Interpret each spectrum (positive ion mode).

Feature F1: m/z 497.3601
104.856, 59; 166.099, 69 [C10H14O2+•]; 191.105, 90 [C10H16NaO2+]; 194.068, 60; 223.938, 63; 345.243, 78 [C22H33O3+ loss of C8H17NaO]; 397.869, 72; 426.246, 72; 442.992, 61; 461.341, 79; 479.351, 482 [C30H48NaO3+ loss of H2O]; 480.353, 93; 483.593, 68; 497.361, 999 [C30H50NaO4+ (precursor)]
Identity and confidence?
Best ion formula, uncertain: C30H50NaO4+. Estimated probability 0.69. tR 429 s.

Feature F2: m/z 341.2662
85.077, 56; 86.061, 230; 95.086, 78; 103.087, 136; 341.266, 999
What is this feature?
The ion is C18H38NaO4+. Another ion of the same compound would help confirm this. tR 427 s.

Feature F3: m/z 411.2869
54.008, 49; 69.070, 51 [C5H9+]; 81.071, 47 [C6H9+]; 109.102, 58 [C8H13+]; 167.184, 44; 234.049, 54; 259.167, 143 [C15H24NaO2+ loss of C10H16O]; 322.899, 52; 327.230, 102 [C20H32NaO2+ loss of C5H8O]; 348.675, 52; 411.286, 999 [C25H40NaO3+ (precursor)]
What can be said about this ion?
Best ion formula, uncertain: C25H40NaO3+. A better scan would help confirm this. Estimated probability 0.78. tR 440 s.

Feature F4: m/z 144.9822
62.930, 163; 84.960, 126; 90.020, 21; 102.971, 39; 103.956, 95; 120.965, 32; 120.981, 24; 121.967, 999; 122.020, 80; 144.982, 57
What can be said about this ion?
Reads as inorganic or metal-containing ion. Estimated probability 0.80. tR 428 s.

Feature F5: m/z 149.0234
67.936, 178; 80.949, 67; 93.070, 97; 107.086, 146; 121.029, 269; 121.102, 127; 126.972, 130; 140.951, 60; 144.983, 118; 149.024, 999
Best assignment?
Best ion formula, uncertain: C8H5O3+. tR 435 s.

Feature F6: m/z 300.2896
57.071, 76 [C4H9+]; 62.061, 999 [C2H8NO+]; 71.086, 113 [C5H11+]; 95.086, 52 [C7H11+]; 280.207, 58; 282.278, 69; 283.262, 91; 300.290, 130 [C18H38NO2+ (precursor)]
What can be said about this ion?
Likely Palmitoylethanolamide, CCCCCCCCCCCCCCCC(=O)NCCO or a close isomer (C18H37NO2, [M+H]+). Likely class: Organonitrogen compounds. Estimated probability 0.87. tR 433 s.
Structure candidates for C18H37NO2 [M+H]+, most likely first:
Palmitoylethanolamide, CCCCCCCCCCCCCCCC(=O)NCCO 87%
something else 13%

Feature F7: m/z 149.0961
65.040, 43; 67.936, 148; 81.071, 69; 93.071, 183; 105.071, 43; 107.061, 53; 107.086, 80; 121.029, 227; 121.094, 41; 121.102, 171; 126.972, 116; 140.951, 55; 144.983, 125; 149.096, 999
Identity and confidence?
The ion is C10H13O+. A better scan would help confirm this. tR 431 s.

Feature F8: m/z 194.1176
58.066, 181 [C3H8N+ loss of C8H8O2]; 70.978, 15; 71.040, 13; 76.030, 13; 95.050, 24 [C6H7O+ loss of C5H9NO]; 107.050, 34 [C7H7O+ loss of C4H9NO]; 119.120, 17; 135.044, 548 [C8H7O2+ loss of C3H9N]; 135.117, 16; 136.048, 22; 138.066, 55; 161.047, 17; 167.071, 19; 194.118, 999 [C11H16NO2+ (precursor)]
Which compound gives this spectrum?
[M]+ of C11H16NO2; best candidate, uncertain: (4-carboxyphenyl)methyl-trimethylazanium, C[N+](C)(C)Cc1ccc(C(=O)O)cc1. Estimated probability 0.56. tR 428 s.
Structure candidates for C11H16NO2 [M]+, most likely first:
(4-carboxyphenyl)methyl-trimethylazanium, C[N+](C)(C)Cc1ccc(C(=O)O)cc1 56%
(3-carboxyphenyl)methyl-trimethylazanium, C[N+](C)(C)Cc1cccc(C(=O)O)c1 6%
something else 38%

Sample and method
Sample origin: Rattus norvegicus
MS platform: Q Exactive
Sleep: ad libitum
Extract: methanol-water methanol-water (1:1)
Time: time point 4
Material: feces
Strain: Sprague Dawley
Treatment: control diet
Latitude and longitude as deposited: 42.06 N, 87.67 W
Method: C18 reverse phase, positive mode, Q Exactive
Project: ONR Primary - Stool and Plasma
Repository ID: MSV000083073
